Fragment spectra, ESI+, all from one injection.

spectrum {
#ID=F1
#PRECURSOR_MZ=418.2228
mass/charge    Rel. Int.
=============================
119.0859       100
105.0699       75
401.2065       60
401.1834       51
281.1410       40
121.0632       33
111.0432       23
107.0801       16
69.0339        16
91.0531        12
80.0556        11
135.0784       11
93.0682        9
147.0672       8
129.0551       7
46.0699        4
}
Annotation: Likely formula C23H28O6 ([M+NH4]+, ion C23H32NO6+). A better scan would help confirm this. It comes off at 5.7 min.
Peak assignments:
  m/z 69.0339 C4H5O+
  m/z 91.0531 C7H7+
  m/z 105.0699 C8H9+
  m/z 111.0432 C6H7O2+
  m/z 119.0859 C9H11+
  m/z 129.0551 C6H9O3+
  m/z 281.1410 C15H21O5+
Possible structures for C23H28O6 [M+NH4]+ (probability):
  Cc1ccc(C2OCC3OC(c4ccc(C)c(C)c4)OC(C(O)CO)C3O2)cc1 0.08
  CCc1ccc(C2OC3COC(c4ccc(C)cc4)OC3C(C(O)CO)O2)cc1 0.05
  Cc1ccc(C2OC3COC(c4ccc(C)c(C)c4)OC3C(C(O)CO)O2)cc1 0.04
  CCc1ccc(C2OCC3OC(c4ccc(C)cc4)OC(C(O)CO)C3O2)cc1 0.03
  not listed 0.80

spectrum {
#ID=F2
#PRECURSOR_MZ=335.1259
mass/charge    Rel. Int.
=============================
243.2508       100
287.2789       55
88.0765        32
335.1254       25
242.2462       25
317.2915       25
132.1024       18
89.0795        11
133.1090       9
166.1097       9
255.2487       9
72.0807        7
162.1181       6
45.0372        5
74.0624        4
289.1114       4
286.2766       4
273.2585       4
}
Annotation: Ion formula C19H20NaO4+; adduct and structure open. Another ion of the same compound would help confirm this. It comes off at 5.9 min.

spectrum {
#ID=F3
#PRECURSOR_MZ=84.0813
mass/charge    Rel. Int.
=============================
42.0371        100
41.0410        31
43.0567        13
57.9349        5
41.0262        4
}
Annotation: Best ion formula, uncertain: C5H10N+. Another ion of the same compound would help confirm this. Some main peaks are unassigned, so the spectrum may be mixed. It comes off at 5.9 min.

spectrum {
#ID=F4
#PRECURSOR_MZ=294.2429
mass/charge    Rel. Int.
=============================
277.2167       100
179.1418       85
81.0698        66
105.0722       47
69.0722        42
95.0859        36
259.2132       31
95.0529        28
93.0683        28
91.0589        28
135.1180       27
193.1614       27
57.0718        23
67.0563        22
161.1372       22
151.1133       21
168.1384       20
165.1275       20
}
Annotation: Ion formula C18H32NO2+; adduct and structure open. A better scan would help confirm this. It comes off at 5.9 min.

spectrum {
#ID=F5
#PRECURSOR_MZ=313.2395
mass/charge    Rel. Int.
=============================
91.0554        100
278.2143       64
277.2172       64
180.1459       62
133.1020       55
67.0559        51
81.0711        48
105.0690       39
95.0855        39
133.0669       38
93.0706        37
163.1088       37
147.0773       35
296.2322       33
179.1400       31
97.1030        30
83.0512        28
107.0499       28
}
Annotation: Best ion formula, uncertain: C18H33O4+. It comes off at 5.9 min.

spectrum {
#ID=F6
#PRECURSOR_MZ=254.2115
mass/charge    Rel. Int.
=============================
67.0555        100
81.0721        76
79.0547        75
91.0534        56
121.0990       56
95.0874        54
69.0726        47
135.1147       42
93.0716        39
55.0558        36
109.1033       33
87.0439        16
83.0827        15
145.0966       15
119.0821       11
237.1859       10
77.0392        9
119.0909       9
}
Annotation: Ion formula C15H28NO2+; adduct and structure open. A better scan would help confirm this. Some main peaks are unassigned, so the spectrum may be mixed. It comes off at 5.7 min.

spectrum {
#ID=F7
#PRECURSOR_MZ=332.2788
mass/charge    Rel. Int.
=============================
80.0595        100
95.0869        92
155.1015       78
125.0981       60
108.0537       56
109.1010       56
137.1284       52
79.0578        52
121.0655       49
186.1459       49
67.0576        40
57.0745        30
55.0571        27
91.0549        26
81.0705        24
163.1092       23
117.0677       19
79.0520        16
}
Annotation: Ion formula C18H38NO4+; adduct and structure open. A better scan would help confirm this. It comes off at 5.7 min.

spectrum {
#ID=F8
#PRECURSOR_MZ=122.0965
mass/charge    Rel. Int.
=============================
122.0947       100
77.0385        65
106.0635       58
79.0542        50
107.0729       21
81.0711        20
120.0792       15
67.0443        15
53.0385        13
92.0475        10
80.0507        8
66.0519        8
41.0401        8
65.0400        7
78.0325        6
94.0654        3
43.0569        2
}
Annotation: Losses from the precursor: C3H6 to 80.0507, C2H7N to 77.0385. By mass alone: 94.0654 C6H8N+, 81.0711 C6H9+, 80.0507 C5H6N+, 65.0400 C5H5+, 41.0401 C3H5+. No confident formula. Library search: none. It comes off at 5.7 min.

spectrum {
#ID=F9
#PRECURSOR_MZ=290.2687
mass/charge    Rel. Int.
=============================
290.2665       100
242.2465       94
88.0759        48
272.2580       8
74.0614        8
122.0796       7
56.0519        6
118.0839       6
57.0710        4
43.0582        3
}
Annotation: Tentative formulas, best first: C16H36NO3+ 0.86. If C16H36NO3+: peaks explained: 272.2580 C16H34NO2+, 242.2465 C15H32NO+, 88.0759 C4H10NO+, 74.0614 C3H8NO+, 57.0710 C4H9+. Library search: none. It comes off at 6.0 min.

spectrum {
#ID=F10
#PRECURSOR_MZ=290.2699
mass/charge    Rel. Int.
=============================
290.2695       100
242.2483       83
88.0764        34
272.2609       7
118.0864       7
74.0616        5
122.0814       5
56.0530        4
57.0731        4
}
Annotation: Best ion formula, uncertain: C16H36NO3+. It comes off at 5.9 min.
Peak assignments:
  m/z 74.0616 C3H8NO+
  m/z 88.0764 C4H10NO+
  m/z 118.0864 C5H12NO2+
  m/z 122.0814 C4H12NO3+
  m/z 242.2483 C15H32NO+
  m/z 272.2609 C16H34NO2+
  m/z 290.2695 precursor
Possible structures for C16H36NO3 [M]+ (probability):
  dodecyl-hydroxy-bis(2-hydroxyethyl)azanium, CCCCCCCCCCCC[N+](O)(CCO)CCO 0.43
  not listed 0.57

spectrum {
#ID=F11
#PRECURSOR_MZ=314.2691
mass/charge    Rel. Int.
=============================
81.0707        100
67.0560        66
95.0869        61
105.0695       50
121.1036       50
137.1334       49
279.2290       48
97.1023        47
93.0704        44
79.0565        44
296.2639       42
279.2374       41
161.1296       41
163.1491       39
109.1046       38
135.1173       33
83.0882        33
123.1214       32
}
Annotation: Tentatively the lipid FA 18:2;O (C18H32O3, [M+NH4]+). It comes off at 6.1 min.
Peak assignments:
  m/z 67.0560 C5H7+
  m/z 81.0707 C6H9+
  m/z 93.0704 C7H9+
  m/z 95.0869 C7H11+
  m/z 97.1023 C7H13+
  m/z 105.0695 C8H9+
  m/z 135.1173 C10H15+
  m/z 137.1334 C10H17+
  m/z 163.1491 C12H19+

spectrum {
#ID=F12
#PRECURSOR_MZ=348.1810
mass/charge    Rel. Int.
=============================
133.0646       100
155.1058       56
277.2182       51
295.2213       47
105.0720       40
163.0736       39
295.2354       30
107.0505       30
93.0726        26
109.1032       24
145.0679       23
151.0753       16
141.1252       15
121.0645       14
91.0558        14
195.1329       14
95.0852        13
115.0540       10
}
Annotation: Ion formula C19H26NO5+; adduct and structure open. Some main peaks are unassigned, so the spectrum may be mixed. It comes off at 5.6 min.

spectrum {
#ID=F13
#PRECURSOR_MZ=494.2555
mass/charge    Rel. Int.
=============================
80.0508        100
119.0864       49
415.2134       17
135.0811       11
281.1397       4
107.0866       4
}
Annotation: By mass alone: 119.0864 C9H11+, 80.0508 C5H6N+. Tentative formulas, best first: C29H36NO6+ 0.44. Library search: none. It comes off at 6.0 min.

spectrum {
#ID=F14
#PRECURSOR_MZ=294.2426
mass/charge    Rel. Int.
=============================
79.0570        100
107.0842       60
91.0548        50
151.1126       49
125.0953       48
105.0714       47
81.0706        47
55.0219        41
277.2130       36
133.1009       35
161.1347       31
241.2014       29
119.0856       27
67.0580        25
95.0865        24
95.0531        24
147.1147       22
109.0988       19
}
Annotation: Ion formula C18H32NO2+; adduct and structure open. A better scan would help confirm this. It comes off at 5.6 min.

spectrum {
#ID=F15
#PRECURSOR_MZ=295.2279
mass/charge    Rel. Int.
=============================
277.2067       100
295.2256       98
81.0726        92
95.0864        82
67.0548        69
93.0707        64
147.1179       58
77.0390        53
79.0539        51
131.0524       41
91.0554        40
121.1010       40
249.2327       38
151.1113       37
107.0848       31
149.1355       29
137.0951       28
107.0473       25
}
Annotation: Ion formula C18H31O3+; adduct and structure open. It comes off at 5.9 min.
Peak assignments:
  m/z 67.0548 C5H7+
  m/z 77.0390 C6H5+
  m/z 79.0539 C6H7+
  m/z 91.0554 C7H7+
  m/z 93.0707 C7H9+
  m/z 95.0864 C7H11+
  m/z 107.0848 C8H11+
  m/z 121.1010 C9H13+
  m/z 137.0951 C9H13O+
  m/z 147.1179 C11H15+
  m/z 151.1113 C10H15O+
  m/z 295.2256 precursor

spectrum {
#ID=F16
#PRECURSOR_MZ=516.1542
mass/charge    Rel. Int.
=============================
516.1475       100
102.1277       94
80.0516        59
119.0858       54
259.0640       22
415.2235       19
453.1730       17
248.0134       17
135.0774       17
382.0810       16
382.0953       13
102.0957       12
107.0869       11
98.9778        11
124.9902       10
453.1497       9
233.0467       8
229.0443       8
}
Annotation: By mass alone: 119.0858 C9H11+, 107.0869 C8H11+, 102.1277 C6H16N+. No confident formula. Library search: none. It comes off at 6.0 min.

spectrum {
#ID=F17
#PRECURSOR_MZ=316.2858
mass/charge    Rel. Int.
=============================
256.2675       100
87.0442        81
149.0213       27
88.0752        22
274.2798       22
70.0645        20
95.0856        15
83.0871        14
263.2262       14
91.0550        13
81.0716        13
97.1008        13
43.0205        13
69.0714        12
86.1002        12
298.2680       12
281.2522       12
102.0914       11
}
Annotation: By mass alone: 97.1008 C7H13+, 91.0550 C7H7+, 88.0752 C4H10NO+, 87.0442 C4H7O2+, 83.0871 C6H11+, 81.0716 C6H9+, 70.0645 C4H8N+, 69.0714 C5H9+. Often a marker: 70.0645 (proline immonium); isomers are possible. No confident formula. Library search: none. It comes off at 5.9 min.

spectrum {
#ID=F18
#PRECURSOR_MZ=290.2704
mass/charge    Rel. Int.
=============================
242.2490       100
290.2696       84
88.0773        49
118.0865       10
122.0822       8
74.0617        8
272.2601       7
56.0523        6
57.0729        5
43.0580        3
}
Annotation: Likely formula C16H35NO3 ([M+H]+, ion C16H36NO3+). Likely class: Organonitrogen compounds. It comes off at 5.9 min.
Peak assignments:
  m/z 74.0617 C3H8NO+
  m/z 88.0773 C4H10NO+
  m/z 118.0865 C5H12NO2+
  m/z 122.0822 C4H12NO3+
  m/z 242.2490 C15H32NO+
  m/z 272.2601 C16H34NO2+
  m/z 290.2696 precursor
Possible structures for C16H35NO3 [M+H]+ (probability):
  N,N-bis(2-hydroxyethyl)dodecan-1-amine oxide, CCCCCCCCCCCC[N+]([O-])(CCO)CCO 0.49
  not listed 0.51

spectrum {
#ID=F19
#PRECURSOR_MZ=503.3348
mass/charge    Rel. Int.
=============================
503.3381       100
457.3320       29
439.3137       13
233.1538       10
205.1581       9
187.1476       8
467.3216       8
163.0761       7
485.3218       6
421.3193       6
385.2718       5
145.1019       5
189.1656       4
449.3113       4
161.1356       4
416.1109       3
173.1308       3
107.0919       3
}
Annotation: Best ion formula, uncertain: C30H47O6+. It comes off at 5.7 min.
Peak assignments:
  m/z 145.1019 C11H13+
  m/z 163.0761 C10H11O2+
  m/z 187.1476 C14H19+
  m/z 189.1656 C14H21+
  m/z 205.1581 C14H21O+
  m/z 233.1538 C15H21O2+
  m/z 385.2718 C25H37O3+
  m/z 457.3320 C29H45O4+
  m/z 503.3381 precursor

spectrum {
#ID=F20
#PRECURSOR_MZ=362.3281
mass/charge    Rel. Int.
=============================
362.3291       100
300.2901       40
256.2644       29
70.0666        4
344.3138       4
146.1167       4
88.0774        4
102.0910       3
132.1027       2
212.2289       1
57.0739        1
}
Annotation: [M+H]+ of C20H43NO4; a weak lead is CCCCCCCCCCCCN(CCOCCO)CCOCCO or something close to it. It comes off at 5.7 min.
Peak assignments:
  m/z 70.0666 C4H8N+
  m/z 88.0774 C4H10NO+
  m/z 102.0910 C5H12NO+
  m/z 132.1027 C6H14NO2+
  m/z 146.1167 C7H16NO2+
  m/z 256.2644 C16H34NO+
  m/z 300.2901 C18H38NO2+
  m/z 344.3138 C20H42NO3+
  m/z 362.3291 precursor
Possible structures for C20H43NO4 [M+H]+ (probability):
  CCCCCCCCCCCCN(CCOCCO)CCOCCO 0.55
  not listed 0.45

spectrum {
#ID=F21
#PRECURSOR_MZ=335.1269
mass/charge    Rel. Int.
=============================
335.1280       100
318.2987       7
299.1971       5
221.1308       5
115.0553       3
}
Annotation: Ion formula C19H20NaO4+; adduct and structure open. Another ion of the same compound would help confirm this. It comes off at 5.7 min.

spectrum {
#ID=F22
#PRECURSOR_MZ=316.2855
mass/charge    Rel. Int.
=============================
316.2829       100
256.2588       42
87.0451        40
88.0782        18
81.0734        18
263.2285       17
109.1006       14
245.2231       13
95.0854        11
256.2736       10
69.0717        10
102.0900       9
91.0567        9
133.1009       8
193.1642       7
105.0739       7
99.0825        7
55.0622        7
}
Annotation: Ion formula C18H38NO3+; adduct and structure open. A better scan would help confirm this. It comes off at 5.9 min.

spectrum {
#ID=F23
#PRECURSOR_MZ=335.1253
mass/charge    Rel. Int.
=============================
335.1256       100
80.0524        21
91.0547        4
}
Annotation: Ion formula C19H20NaO4+; adduct and structure open. Another ion of the same compound would help confirm this. It comes off at 6.1 min.

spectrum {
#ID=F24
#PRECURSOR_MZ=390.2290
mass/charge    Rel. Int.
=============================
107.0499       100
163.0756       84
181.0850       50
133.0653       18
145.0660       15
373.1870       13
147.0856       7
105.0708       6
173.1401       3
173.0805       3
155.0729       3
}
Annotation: Likely formula C22H28O5 ([M+NH4]+, ion C22H32NO5+). Likely class: Benzene and substituted derivatives. It comes off at 5.9 min.
Peak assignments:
  m/z 105.0708 C8H9+
  m/z 107.0499 C7H7O+
  m/z 133.0653 C9H9O+
  m/z 145.0660 C10H9O+
  m/z 163.0756 C10H11O2+
  m/z 181.0850 C10H13O3+
Possible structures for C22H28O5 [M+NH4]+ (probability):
  CC(C)OCC(O)COc1ccc(Cc2ccc(OCC3CO3)cc2)cc1 (in silico) 0.16
  not listed 0.84

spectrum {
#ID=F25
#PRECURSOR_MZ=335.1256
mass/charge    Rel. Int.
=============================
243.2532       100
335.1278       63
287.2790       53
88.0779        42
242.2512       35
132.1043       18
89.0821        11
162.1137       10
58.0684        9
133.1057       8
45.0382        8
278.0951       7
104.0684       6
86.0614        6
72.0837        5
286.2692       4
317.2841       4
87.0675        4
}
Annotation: Ion formula C19H20NaO4+; adduct and structure open. Another ion of the same compound would help confirm this. It comes off at 5.9 min.

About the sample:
Source given for the study: unidentified soil organisms
Acquired on: TripleTOF 5600
Method: positive mode, TripleTOF 5600
Material: soil
Data set: Nitrogen deposition soil samples
